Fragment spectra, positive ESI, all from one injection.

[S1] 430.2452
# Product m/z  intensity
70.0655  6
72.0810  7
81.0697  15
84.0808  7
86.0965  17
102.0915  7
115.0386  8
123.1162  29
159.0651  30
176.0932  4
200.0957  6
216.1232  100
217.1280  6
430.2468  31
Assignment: [M+H]+ of C21H35NO8, probably COC(=O)CCC(=O)OCCN1C(C)(C)CC(OC(=O)CCC(=O)OC)CC1(C)C. Retention time: 187 s.
Chance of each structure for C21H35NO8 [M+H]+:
  76% COC(=O)CCC(=O)OCCN1C(C)(C)CC(OC(=O)CCC(=O)OC)CC1(C)C
  24% something else
Peak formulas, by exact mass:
  70.0655 = C4H8N+
  72.0810 = C4H10N+
  81.0697 = C6H9+
  84.0808 = C5H10N+ tetrahydropyridinium (piperidine type)
  86.0965 = C5H12N+
  102.0915 = C5H12NO+
  115.0386 = C5H7O3+ (*C(=O)CCC(=O)OC)
  123.1162 = C9H15+
  159.0651 = C7H11O4+ (*CCOC(=O)CCC(=O)OC)
  216.1232 = C10H18NO4+
  430.2468 = C21H36NO8+ (precursor)

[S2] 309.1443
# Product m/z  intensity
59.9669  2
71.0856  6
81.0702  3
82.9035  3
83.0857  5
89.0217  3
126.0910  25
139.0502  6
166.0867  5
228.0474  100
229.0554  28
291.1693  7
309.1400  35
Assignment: Composition C15H21N2O5+; not identified further. A better scan would help confirm this. Some main peaks are unassigned, so the spectrum may be mixed. Retention time: 188 s.

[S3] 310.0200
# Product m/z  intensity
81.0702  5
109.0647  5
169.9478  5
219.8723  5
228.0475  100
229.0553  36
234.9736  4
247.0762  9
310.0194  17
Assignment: Best ion formula, uncertain: C13H12NO4S2+. Retention time: 189 s.
Peak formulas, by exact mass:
  109.0647 = C7H9O+
  228.0475 = C13H10NOS+
  229.0553 = C13H11NOS+•
  310.0194 = C13H12NO4S2+ (precursor)

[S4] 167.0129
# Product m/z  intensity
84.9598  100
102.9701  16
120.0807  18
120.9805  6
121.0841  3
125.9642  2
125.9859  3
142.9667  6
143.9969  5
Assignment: Reads as calcium adduct ion (CaC5H7N2O2+). Retention time: 189 s.

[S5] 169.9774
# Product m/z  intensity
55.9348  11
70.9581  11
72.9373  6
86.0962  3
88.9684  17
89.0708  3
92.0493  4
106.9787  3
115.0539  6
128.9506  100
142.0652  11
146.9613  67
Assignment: Likely inorganic or metal-containing ion. Retention time: 189 s.

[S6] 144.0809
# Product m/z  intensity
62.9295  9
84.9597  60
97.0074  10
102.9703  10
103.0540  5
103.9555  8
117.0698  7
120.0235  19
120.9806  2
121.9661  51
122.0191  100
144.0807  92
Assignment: Best ion formula, uncertain: C10H10N+. Another ion of the same compound would help confirm this. Some main peaks are unassigned, so the spectrum may be mixed. Retention time: 191 s.

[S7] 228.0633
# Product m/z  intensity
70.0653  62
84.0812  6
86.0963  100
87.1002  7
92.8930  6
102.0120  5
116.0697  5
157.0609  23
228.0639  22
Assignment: Composition C11H11NNaO3+; not identified further. Another ion of the same compound would help confirm this. Retention time: 191 s.

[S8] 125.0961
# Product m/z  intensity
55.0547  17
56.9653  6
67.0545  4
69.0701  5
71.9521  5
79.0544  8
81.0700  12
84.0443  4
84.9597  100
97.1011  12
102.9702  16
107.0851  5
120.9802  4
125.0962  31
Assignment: C8H13O+; most likely C8H12O as [M+H]+. No structure assigned. Some main peaks are unassigned, so the spectrum may be mixed. Retention time: 195 s.

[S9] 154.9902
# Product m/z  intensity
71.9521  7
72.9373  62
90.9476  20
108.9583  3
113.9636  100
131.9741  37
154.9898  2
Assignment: Likely inorganic or metal-containing ion. Retention time: 198 s.

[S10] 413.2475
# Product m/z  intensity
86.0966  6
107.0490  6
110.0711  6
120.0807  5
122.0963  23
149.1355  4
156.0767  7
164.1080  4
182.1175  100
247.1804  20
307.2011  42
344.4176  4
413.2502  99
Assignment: Ranked ion formulas (unconfirmed): C21H37N2O4S+ (score 0.08, explains 75%). By mass alone: 156.0767 C6H10N3O2+, 122.0963 C8H12N+, 110.0711 C5H8N3+, 107.0490 C7H7O+, 86.0966 C5H12N+. Retention time: 199 s.

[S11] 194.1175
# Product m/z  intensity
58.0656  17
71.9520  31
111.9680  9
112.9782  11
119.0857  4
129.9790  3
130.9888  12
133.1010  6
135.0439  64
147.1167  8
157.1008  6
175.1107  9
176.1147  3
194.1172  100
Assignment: C11H16NO2+; most likely C11H16NO2 as [M]+. No structure assigned. Retention time: 201 s.
Chance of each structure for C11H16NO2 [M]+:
  48% (4-carboxyphenyl)methyl-trimethylazanium, C[N+](C)(C)Cc1ccc(C(=O)O)cc1
  3% (3-carboxyphenyl)methyl-trimethylazanium, C[N+](C)(C)Cc1cccc(C(=O)O)c1
  49% something else
Peak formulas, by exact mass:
  58.0656 = C3H8N+
  119.0857 = C9H11+
  133.1010 = C10H13+
  135.0439 = C8H7O2+
  194.1172 = C11H16NO2+ (precursor)

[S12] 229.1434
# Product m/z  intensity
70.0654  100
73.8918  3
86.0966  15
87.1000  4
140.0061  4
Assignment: By mass alone: 86.0966 C5H12N+, 70.0654 C4H8N+. Retention time: 201 s.

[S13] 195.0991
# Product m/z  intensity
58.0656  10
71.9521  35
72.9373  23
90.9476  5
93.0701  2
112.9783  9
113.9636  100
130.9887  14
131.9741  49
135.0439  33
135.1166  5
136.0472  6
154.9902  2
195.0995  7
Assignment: By mass alone: 58.0656 C3H8N+. Retention time: 202 s.

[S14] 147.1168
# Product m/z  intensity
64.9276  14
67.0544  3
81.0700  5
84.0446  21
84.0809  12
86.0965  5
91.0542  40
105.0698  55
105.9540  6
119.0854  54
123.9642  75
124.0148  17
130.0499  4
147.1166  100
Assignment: Losses from the precursor: C2H4 to 119.0854, C3H6 to 105.0698, C4H8 to 91.0542. By mass alone: 119.0854 C9H11+, 105.0698 C8H9+, 91.0542 C7H7+, 81.0700 C6H9+. Retention time: 202 s.

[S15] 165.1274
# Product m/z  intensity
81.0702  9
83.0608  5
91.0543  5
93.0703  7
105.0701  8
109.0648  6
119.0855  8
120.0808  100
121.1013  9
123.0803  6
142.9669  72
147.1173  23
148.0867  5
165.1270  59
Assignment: Losses from the precursor: H2O to 147.1173. By mass alone: 147.1173 C11H15+, 123.0803 C8H11O+, 121.1013 C9H13+, 120.0808 C8H10N+, 119.0855 C9H11+, 109.0648 C7H9O+, 105.0701 C8H9+, 93.0703 C7H9+, 91.0543 C7H7+, 81.0702 C6H9+. Retention time: 202 s.

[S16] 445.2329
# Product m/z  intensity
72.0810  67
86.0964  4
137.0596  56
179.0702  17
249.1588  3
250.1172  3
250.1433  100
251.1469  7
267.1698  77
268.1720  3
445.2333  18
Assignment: [M+H]+ of C24H32N2O6; best candidate, uncertain: JBIR-94, COc1cc(CCC(=O)NCCCCNC(=O)CCc2ccc(O)c(OC)c2)ccc1O. Likely class: Phenols. Retention time: 203 s.
Chance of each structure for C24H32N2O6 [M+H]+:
  70% JBIR-94, COc1cc(CCC(=O)NCCCCNC(=O)CCc2ccc(O)c(OC)c2)ccc1O
  30% something else
Peak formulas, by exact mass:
  72.0810 = C4H10N+
  137.0596 = C8H9O2+
  179.0702 = C10H11O3+
  250.1433 = C14H20NO3+
  267.1698 = C14H23N2O3+
  445.2333 = C24H33N2O6+ (precursor)

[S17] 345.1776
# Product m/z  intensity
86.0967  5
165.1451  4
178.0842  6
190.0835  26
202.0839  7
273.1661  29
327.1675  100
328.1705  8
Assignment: Losses from the precursor: H2O to 327.1675. By mass alone: 86.0967 C5H12N+. Retention time: 204 s.

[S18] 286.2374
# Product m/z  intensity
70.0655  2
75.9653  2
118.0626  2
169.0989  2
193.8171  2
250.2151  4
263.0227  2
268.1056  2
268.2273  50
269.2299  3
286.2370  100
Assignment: Composition C16H32NO3+; not identified further. A better scan would help confirm this. Retention time: 205 s.
Peak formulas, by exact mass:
  268.2273 = C16H30NO2+
  286.2370 = C16H32NO3+ (precursor)

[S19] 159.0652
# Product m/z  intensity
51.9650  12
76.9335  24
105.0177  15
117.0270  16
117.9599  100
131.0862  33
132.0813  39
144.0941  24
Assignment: Best ion formula, uncertain: C7H11O4+. A better scan would help confirm this. Retention time: 207 s.

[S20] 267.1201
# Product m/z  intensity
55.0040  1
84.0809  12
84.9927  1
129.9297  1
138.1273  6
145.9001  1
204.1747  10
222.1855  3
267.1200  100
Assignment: By mass alone: 84.0809 C5H10N+. Retention time: 211 s.

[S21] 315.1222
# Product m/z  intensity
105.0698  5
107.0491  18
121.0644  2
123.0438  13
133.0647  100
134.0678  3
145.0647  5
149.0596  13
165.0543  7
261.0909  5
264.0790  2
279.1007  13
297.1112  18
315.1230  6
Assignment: Tentatively 6-Hydroxyenterolactone, O=C1OCC(Cc2cccc(O)c2)C1Cc1cc(O)ccc1O or a related isomer (C18H18O5, [M+H]+). Likely class: Furanoid lignans. Retention time: 215 s.
Chance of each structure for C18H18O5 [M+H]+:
  26% 5-Hydroxyenterolactone, O=C1OCC(Cc2cccc(O)c2)C1Cc1cc(O)cc(O)c1
  10% 4'-Hydroxyenterolactone, O=C1OCC(Cc2ccc(O)c(O)c2)C1Cc1cccc(O)c1
  8% 4-Hydroxyenterolactone, O=C1OCC(Cc2cccc(O)c2)C1Cc1ccc(O)c(O)c1
  4% 6'-Hydroxyenterolactone, O=C1OCC(Cc2cc(O)ccc2O)C1Cc1cccc(O)c1
  4% 6-Hydroxyenterolactone, O=C1OCC(Cc2cccc(O)c2)C1Cc1cc(O)ccc1O
  48% something else
Peak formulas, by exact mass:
  105.0698 = C8H9+
  107.0491 = C7H7O+
  123.0438 = C7H7O2+
  133.0647 = C9H9O+
  145.0647 = C10H9O+
  149.0596 = C9H9O2+
  165.0543 = C9H9O3+
  261.0909 = C18H13O2+
  279.1007 = C18H15O3+
  297.1112 = C18H17O4+
  315.1230 = C18H19O5+ (precursor)

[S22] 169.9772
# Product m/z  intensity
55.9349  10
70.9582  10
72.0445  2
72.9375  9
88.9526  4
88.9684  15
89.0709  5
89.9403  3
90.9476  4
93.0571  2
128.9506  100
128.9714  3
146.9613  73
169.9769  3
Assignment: Likely inorganic or metal-containing ion. Retention time: 216 s.

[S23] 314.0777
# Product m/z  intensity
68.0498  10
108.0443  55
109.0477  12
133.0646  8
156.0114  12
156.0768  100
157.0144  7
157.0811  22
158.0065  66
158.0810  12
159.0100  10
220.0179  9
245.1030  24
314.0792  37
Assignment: By mass alone: 158.0810 C7H12NO3+, 156.0768 C6H10N3O2+, 108.0443 C6H6NO+, 68.0498 C4H6N+. Retention time: 218 s.

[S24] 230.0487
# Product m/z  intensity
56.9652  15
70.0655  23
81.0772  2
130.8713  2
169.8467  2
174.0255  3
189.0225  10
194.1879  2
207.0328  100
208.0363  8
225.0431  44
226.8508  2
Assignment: Likely siloxane background ion. Retention time: 220 s.

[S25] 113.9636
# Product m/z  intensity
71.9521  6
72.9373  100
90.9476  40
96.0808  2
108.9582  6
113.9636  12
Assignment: Reads as iron adduct ion (FeC2H4NO+). Retention time: 220 s.

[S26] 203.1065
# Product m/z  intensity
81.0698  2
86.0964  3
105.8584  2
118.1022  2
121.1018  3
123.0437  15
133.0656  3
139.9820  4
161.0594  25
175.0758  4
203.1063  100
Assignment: Losses from the precursor: C2H4 to 175.0758, C3H6 to 161.0594. By mass alone: 123.0437 C7H7O2+, 86.0964 C5H12N+, 81.0698 C6H9+. Retention time: 222 s.

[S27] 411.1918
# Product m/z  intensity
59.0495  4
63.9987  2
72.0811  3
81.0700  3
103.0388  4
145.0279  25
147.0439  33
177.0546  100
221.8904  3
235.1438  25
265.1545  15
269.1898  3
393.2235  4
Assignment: [M+H]+ of C23H26N2O5, probably COc1cc(C=CC(=O)NCCCCNC(=O)C=Cc2ccc(O)cc2)ccc1O. Likely class: Cinnamic acids and derivatives. Retention time: 223 s.
Chance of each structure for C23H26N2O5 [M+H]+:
  71% COc1cc(C=CC(=O)NCCCCNC(=O)C=Cc2ccc(O)cc2)ccc1O
  4% Coumaroyl feruloylputrescine, COc1cc(C=CC(=O)N(CCCCN)C(=O)C=Cc2ccc(O)cc2)ccc1O
  25% something else
Peak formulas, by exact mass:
  59.0495 = C3H7O+
  103.0388 = C4H7O3+
  145.0279 = C9H5O2+
  147.0439 = C9H7O2+ coumaroyl acylium
  177.0546 = C10H9O3+ feruloyl acylium
  235.1438 = C13H19N2O2+ (*NCCCCNC(=O)C=Cc1ccc(O)cc1)
  265.1545 = C14H21N2O3+

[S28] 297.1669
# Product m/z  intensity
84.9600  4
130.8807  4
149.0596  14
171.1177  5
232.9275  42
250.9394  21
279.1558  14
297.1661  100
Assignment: Likely inorganic or metal-containing ion. Retention time: 225 s.

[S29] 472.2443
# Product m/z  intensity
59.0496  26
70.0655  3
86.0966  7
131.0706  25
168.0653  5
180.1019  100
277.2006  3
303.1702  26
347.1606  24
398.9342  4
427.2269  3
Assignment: Best ion formula, uncertain: C25H34N3O6+. Another ion of the same compound would help confirm this. Retention time: 226 s.
Peak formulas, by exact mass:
  59.0496 = C3H7O+
  86.0966 = C5H12N+
  131.0706 = C6H11O3+
  168.0653 = C8H10NO3+
  180.1019 = C10H14NO2+
  303.1702 = C17H23N2O3+
  347.1606 = C18H23N2O5+

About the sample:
Species: Rattus norvegicus
Instrument: Q Exactive
Sample metadata: setting: site NY; material: cecum; method: C18 reverse phase, positive mode, Q Exactive; extract: 50% MeOH
Title: CMI - SEED - Cecum Metabolomics
